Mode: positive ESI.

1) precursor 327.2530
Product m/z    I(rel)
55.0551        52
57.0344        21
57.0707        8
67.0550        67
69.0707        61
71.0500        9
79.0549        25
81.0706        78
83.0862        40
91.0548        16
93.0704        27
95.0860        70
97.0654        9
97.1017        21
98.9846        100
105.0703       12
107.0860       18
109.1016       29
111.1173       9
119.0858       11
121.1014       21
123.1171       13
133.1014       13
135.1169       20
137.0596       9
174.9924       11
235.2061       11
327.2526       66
The ion is C19H35O4+. Energy setting: 27.5.
Fragment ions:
55.0551 C4H7+
57.0344 C3H5O+
57.0707 C4H9+
67.0550 C5H7+
69.0707 C5H9+
71.0500 C4H7O+
79.0549 C6H7+
81.0706 C6H9+
83.0862 C6H11+
91.0548 C7H7+
93.0704 C7H9+
95.0860 C7H11+
97.0654 C6H9O+
97.1017 C7H13+
105.0703 C8H9+
107.0860 C8H11+
109.1016 C8H13+
111.1173 C8H15+
119.0858 C9H11+
121.1014 C9H13+
123.1171 C9H15+
133.1014 C10H13+
135.1169 C10H15+
137.0596 C8H9O2+
235.2061 C16H27O+ loss of C3H8O3
327.2526 C19H35O4+ precursor

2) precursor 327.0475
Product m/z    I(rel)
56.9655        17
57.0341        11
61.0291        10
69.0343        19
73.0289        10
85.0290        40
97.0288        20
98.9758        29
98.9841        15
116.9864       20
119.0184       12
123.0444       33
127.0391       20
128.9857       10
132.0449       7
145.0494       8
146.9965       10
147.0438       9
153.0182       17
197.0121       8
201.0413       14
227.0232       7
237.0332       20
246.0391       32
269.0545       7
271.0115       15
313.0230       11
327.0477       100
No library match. No formula scored well. Fragments with one fitting formula: 145.0494 C6H9O4+, 127.0391 C6H7O3+, 123.0444 C7H7O2+, 97.0288 C5H5O2+. Energy setting: 27.5.

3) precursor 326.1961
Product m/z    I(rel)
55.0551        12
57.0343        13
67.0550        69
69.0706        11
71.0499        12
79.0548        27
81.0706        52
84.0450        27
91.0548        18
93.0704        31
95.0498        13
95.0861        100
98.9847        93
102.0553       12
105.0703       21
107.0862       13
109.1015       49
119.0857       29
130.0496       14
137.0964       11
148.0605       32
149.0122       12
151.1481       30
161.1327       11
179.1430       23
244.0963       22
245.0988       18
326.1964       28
Ion C17H28NO5+, likely [M+H]+ of C17H27NO5; structure open. Likely class: Carboxylic acids and derivatives. Energy setting: 27.5.
Fragment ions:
55.0551 C4H7+
57.0343 C3H5O+
67.0550 C5H7+
69.0706 C5H9+
71.0499 C4H7O+
79.0548 C6H7+
81.0706 C6H9+
84.0450 C4H6NO+
91.0548 C7H7+
93.0704 C7H9+
95.0498 C6H7O+
95.0861 C7H11+
102.0553 C4H8NO2+
105.0703 C8H9+
107.0862 C8H11+
109.1015 C8H13+
119.0857 C9H11+
130.0496 C5H8NO3+
137.0964 C9H13O+
148.0605 C5H10NO4+
151.1481 C11H19+
161.1327 C12H17+
179.1430 C12H19O+
326.1964 C17H28NO5+ precursor

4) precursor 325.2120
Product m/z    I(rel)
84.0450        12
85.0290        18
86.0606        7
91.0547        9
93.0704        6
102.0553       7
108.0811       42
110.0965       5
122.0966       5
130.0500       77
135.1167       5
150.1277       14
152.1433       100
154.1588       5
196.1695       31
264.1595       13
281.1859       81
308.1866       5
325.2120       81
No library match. No formula scored well. Losses from the precursor: C5H7NO3 to 196.1695. Fragments with one fitting formula: 154.1588 C10H20N+, 152.1433 C10H18N+, 150.1277 C10H16N+, 135.1167 C10H15+, 130.0500 C5H8NO3+, 108.0811 C7H10N+, 102.0553 C4H8NO2+. Energy setting: 27.5.

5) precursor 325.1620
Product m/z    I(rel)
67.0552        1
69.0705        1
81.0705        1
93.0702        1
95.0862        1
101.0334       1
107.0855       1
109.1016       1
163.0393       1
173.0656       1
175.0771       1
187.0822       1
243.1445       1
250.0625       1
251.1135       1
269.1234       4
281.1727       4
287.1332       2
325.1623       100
Best ion formula, uncertain: C15H26NaO6+. This spectrum alone may not be enough to confirm it. Energy setting: 27.5.

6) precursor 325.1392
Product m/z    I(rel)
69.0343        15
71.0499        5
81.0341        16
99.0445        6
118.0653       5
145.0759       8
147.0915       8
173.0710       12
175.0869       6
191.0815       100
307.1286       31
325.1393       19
Likely Quinoxalinedione + 2Methyl +, Cc1cc2[nH]c(=O)c(=O)n(CC(O)C(O)C(O)CO)c2cc1C (C15H20N2O6, [M+H]+). Energy setting: 27.5.
Fragment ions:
69.0343 C4H5O+
71.0499 C4H7O+
81.0341 C5H5O+
99.0445 C5H7O2+
118.0653 C8H8N+
145.0759 C9H9N2+
147.0915 C9H11N2+
173.0710 C10H9N2O+
175.0869 C10H11N2O+
191.0815 C10H11N2O2+
307.1286 C15H19N2O5+ loss of H2O
325.1393 C15H21N2O6+ precursor
Candidates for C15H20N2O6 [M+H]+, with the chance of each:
Quinoxalinedione + 2Methyl +, Cc1cc2[nH]c(=O)c(=O)n(CC(O)C(O)C(O)CO)c2cc1C, p=0.84
something else, p=0.16

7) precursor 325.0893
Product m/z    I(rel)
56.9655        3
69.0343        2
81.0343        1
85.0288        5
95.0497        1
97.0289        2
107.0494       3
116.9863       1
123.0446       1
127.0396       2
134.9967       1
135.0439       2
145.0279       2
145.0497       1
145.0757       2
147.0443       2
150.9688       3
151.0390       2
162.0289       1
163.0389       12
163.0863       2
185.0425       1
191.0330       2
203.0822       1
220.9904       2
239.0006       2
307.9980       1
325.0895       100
Best ion formula, uncertain: C13H18NaO8+. Energy setting: 27.5.
Fragment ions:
69.0343 C4H5O+
81.0343 C5H5O+
85.0288 C4H5O2+
95.0497 C6H7O+
97.0289 C5H5O2+
107.0494 C7H7O+
123.0446 C7H7O2+
127.0396 C6H7O3+
135.0439 C8H7O2+
145.0279 C9H5O2+
145.0497 C6H9O4+
147.0443 C9H7O2+
151.0390 C8H7O3+
162.0289 C7H7NaO3+•
163.0389 C9H7O3+
185.0425 C6H10NaO5+
191.0330 C10H7O4+
325.0895 C13H18NaO8+ precursor
Candidates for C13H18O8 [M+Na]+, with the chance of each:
Methoxybenzenediol + O-Hex, COc1cc(O)ccc1OC1OC(CO)C(O)C(O)C1O, p=0.14
COc1cc(O)cc(OC2OC(CO)C(O)C(O)C2O)c1, p=0.06
COc1ccc(O)c(OC2OC(CO)C(O)C(O)C2O)c1, p=0.04
something else, p=0.76

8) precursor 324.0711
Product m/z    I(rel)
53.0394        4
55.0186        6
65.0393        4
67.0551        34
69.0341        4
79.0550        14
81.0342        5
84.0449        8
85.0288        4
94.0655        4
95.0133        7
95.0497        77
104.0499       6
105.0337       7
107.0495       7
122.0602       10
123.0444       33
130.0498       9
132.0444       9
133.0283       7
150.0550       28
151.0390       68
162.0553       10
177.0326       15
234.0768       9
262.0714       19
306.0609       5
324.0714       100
Ion C14H14NO8+, likely [M+H]+ of C14H13NO8; structure open. Energy setting: 27.5.
Fragment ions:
53.0394 C4H5+
55.0186 C3H3O+
65.0393 C5H5+
67.0551 C5H7+
69.0341 C4H5O+
79.0550 C6H7+
81.0342 C5H5O+
84.0449 C4H6NO+
85.0288 C4H5O2+
94.0655 C6H8N+
95.0133 C5H3O2+
95.0497 C6H7O+
104.0499 C7H6N+
105.0337 C7H5O+
107.0495 C7H7O+
122.0602 C7H8NO+
123.0444 C7H7O2+
130.0498 C5H8NO3+
132.0444 C8H6NO+
133.0283 C8H5O2+
150.0550 C8H8NO2+
151.0390 C8H7O3+
162.0553 C9H8NO2+
234.0768 C12H12NO4+ loss of C2H2O4
262.0714 C13H12NO5+ loss of CH2O3
306.0609 C14H12NO7+ loss of H2O
324.0714 C14H14NO8+ precursor

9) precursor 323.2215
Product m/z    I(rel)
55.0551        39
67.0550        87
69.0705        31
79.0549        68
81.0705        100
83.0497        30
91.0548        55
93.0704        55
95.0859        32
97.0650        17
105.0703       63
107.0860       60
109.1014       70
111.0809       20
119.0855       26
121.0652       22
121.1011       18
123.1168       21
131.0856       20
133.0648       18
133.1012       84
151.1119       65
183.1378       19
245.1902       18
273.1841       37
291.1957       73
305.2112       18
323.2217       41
A weak lead: FA 18:4;O2 methyl ester, C19H30O4, [M+H]+. Energy setting: 27.5.
Fragment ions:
55.0551 C4H7+
67.0550 C5H7+
69.0705 C5H9+
79.0549 C6H7+
81.0705 C6H9+
83.0497 C5H7O+
91.0548 C7H7+
93.0704 C7H9+
95.0859 C7H11+
97.0650 C6H9O+
105.0703 C8H9+
107.0860 C8H11+
109.1014 C8H13+
111.0809 C7H11O+
119.0855 C9H11+
121.0652 C8H9O+
121.1011 C9H13+
123.1168 C9H15+
131.0856 C10H11+
133.0648 C9H9O+
133.1012 C10H13+
151.1119 C10H15O+
183.1378 C11H19O2+
245.1902 C17H25O+ loss of C2H6O3
273.1841 C18H25O2+ loss of CH6O2
291.1957 C18H27O3+ loss of CH4O
305.2112 C19H29O3+ loss of H2O
323.2217 C19H31O4+ precursor

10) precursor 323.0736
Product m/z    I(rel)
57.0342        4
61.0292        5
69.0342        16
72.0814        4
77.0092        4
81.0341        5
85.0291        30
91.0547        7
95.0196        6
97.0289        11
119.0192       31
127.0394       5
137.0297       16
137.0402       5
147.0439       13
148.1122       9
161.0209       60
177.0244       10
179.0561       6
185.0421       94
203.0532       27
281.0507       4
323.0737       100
Tentatively Benzoic acid + 1O, O-Hex, O=C(O)c1ccccc1OC1OC(CO)C(O)C(O)C1O or a related isomer (C13H16O8, [M+Na]+). Energy setting: 27.5.
Fragment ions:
57.0342 C3H5O+
61.0292 C2H5O2+
69.0342 C4H5O+
81.0341 C5H5O+
85.0291 C4H5O2+
91.0547 C7H7+
97.0289 C5H5O2+
127.0394 C6H7O3+
147.0439 C9H7O2+
161.0209 C7H6NaO3+
185.0421 C6H10NaO5+
203.0532 C6H12NaO6+
323.0737 C13H16NaO8+ precursor
Candidates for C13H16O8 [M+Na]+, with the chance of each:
Benzoic acid + 1O, O-Hex, O=C(O)c1ccccc1OC1OC(CO)C(O)C(O)C1O, p=0.13
glucosyl salicylate, O=C(OC1OC(CO)C(O)C(O)C1O)c1ccccc1O, p=0.06
something else, p=0.81

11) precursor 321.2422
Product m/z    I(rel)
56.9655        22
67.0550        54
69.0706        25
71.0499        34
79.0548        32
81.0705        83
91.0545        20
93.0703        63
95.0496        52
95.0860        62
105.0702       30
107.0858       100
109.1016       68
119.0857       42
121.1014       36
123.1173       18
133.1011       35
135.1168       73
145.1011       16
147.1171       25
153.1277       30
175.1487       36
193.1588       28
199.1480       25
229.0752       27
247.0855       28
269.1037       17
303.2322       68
Ion C20H33O3+, likely [M+H]+ of C20H32O3; structure open. Energy setting: 27.5.
Fragment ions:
67.0550 C5H7+
69.0706 C5H9+
71.0499 C4H7O+
79.0548 C6H7+
81.0705 C6H9+
91.0545 C7H7+
93.0703 C7H9+
95.0496 C6H7O+
95.0860 C7H11+
105.0702 C8H9+
107.0858 C8H11+
109.1016 C8H13+
119.0857 C9H11+
121.1014 C9H13+
123.1173 C9H15+
133.1011 C10H13+
135.1168 C10H15+
145.1011 C11H13+
147.1171 C11H15+
153.1277 C10H17O+
175.1487 C13H19+
193.1588 C13H21O+
303.2322 C20H31O2+ loss of H2O

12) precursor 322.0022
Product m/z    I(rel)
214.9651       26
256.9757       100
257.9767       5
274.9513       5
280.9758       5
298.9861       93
Reads as inorganic or metal-containing ion. Energy setting: 27.5.

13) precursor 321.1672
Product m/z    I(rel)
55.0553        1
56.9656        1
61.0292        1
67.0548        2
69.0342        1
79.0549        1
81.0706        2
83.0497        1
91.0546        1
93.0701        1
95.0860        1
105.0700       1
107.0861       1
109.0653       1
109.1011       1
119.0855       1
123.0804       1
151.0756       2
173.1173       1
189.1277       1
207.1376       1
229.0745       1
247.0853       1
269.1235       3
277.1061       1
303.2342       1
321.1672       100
Ion C16H26NaO5+, likely [M+Na]+ of C16H26O5; structure open. Energy setting: 27.5.
Fragment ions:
61.0292 C2H5O2+
67.0548 C5H7+
69.0342 C4H5O+
79.0549 C6H7+
81.0706 C6H9+
83.0497 C5H7O+
91.0546 C7H7+
93.0701 C7H9+
95.0860 C7H11+
105.0700 C8H9+
107.0861 C8H11+
109.0653 C7H9O+
109.1011 C8H13+
119.0855 C9H11+
123.0804 C8H11O+
151.0756 C9H11O2+
173.1173 C9H17O3+
189.1277 C13H17O+
207.1376 C13H19O2+
321.1672 C16H26NaO5+ precursor
Candidates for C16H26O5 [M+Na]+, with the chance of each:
Artemether, COC1OC2OC3(C)CCC4C(C)CCC(C1C)C24OO3, p=0.15
CC1CCC2C(C)C(O)OC3OC4(C)CCC1C32COO4, p=0.13
CC1CCC2(C)C(C)C(O)OC3OC4(C)CCC1C32OO4, p=0.09
something else, p=0.63

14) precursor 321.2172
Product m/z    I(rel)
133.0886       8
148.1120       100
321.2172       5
Ion C18H29N2O3+, likely [M+H]+ of C18H28N2O3; structure open. Energy setting: 27.5.
Fragment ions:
148.1120 C10H14N+
321.2172 C18H29N2O3+ precursor
Candidates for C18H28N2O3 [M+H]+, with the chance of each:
CCC(C)C(NC(=O)C(Cc1ccccc1)N(C)C)C(=O)OC, p=0.13
COC(=O)C(CC(C)C)NC(=O)C(Cc1ccccc1)N(C)C, p=0.12
something else, p=0.75

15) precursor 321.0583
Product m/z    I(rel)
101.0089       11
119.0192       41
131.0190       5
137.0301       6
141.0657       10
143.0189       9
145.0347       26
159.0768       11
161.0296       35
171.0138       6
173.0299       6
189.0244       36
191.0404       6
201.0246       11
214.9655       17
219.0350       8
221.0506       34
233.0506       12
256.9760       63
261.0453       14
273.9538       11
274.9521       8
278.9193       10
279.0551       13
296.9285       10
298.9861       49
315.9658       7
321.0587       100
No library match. No formula scored well. Fragments with one fitting formula: 159.0768 C6H11N2O3+, 141.0657 C6H9N2O2+. Energy setting: 27.5.

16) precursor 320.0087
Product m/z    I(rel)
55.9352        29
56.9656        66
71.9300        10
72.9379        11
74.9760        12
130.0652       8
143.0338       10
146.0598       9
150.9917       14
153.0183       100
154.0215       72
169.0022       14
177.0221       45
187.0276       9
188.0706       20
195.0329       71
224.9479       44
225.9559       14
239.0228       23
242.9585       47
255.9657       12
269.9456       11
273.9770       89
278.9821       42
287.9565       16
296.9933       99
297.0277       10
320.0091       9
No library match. No formula scored well. Fragments with one fitting formula: 143.0338 C6H7O4+. Energy setting: 27.5.

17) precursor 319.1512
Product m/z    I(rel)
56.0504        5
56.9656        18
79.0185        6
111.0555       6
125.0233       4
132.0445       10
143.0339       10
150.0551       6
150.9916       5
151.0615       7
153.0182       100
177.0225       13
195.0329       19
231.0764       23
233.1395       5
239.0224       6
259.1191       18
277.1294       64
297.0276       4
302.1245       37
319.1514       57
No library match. No formula scored well. Losses from the precursor: NH3 to 302.1245. Fragments with one fitting formula: 151.0615 C6H7N4O+, 143.0339 C6H7O4+, 111.0555 C5H7N2O+. Energy setting: 27.5.

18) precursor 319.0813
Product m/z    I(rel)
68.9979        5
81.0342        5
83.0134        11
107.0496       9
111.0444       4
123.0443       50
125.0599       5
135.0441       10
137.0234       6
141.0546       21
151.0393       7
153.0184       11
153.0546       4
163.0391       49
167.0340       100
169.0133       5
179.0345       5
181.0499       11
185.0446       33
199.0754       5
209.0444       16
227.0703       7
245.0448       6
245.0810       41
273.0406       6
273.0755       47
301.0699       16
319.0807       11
[M+H]+ of C16H14O7; best candidate, uncertain: COc1cc(O)c2c(c1)OC(c1ccc(O)c(O)c1)C(O)C2=O. Likely class: Flavonoids. Energy setting: 27.5.
Fragment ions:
68.9979 C3HO2+
81.0342 C5H5O+
83.0134 C4H3O2+
107.0496 C7H7O+
111.0444 C6H7O2+
123.0443 C7H7O2+
125.0599 C7H9O2+
135.0441 C8H7O2+
137.0234 C7H5O3+
141.0546 C7H9O3+
151.0393 C8H7O3+
153.0184 C7H5O4+
153.0546 C8H9O3+
163.0391 C9H7O3+
167.0340 C8H7O4+
169.0133 C7H5O5+
179.0345 C9H7O4+
181.0499 C9H9O4+
185.0446 C8H9O5+
199.0754 C13H11O2+
209.0444 C10H9O5+
227.0703 C14H11O3+ loss of C2H4O4
245.0448 C13H9O5+ loss of C3H6O2
245.0810 C14H13O4+ loss of C2H2O3
273.0755 C15H13O5+ loss of CH2O2
301.0699 C16H13O6+ loss of H2O
319.0807 C16H15O7+ precursor
Candidates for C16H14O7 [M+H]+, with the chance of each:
COc1cc(O)c2c(c1)OC(c1ccc(O)c(O)c1)C(O)C2=O, p=0.55
Cc1c(O)cc2c(c1O)C(=O)C(O)C(c1ccc(O)c(O)c1)O2, p=0.11
Cc1c(O)cc(O)c2c1OC(c1ccc(O)c(O)c1)C(O)C2=O, p=0.05
something else, p=0.29

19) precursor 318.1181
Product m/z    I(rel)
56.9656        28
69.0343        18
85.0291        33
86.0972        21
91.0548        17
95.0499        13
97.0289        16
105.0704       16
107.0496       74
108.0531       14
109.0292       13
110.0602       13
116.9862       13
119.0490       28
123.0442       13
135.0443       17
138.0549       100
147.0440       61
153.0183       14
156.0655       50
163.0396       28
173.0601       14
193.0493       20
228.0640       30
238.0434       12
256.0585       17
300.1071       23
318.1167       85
Ion C13H20NO8+, likely [M+H]+ of C13H19NO8; structure open. Energy setting: 27.5.
Fragment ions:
69.0343 C4H5O+
85.0291 C4H5O2+
86.0972 C5H12N+
91.0548 C7H7+
95.0499 C6H7O+
97.0289 C5H5O2+
105.0704 C8H9+
107.0496 C7H7O+
109.0292 C6H5O2+
110.0602 C6H8NO+
119.0490 C8H7O+
123.0442 C7H7O2+
135.0443 C8H7O2+
138.0549 C7H8NO2+
147.0440 C9H7O2+
153.0183 C7H5O4+
156.0655 C7H10NO3+
163.0396 C9H7O3+
173.0601 C11H9O2+
193.0493 C10H9O4+
256.0585 C11H12O7+•
300.1071 C13H18NO7+ loss of H2O
318.1167 C13H20NO8+ precursor

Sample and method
Study organism: Cheniella glauca
Mass spectrometer: Q Exactive
Dataset: Reference metabolome of Cheniella glauca, several tissues, redundant spectra removed
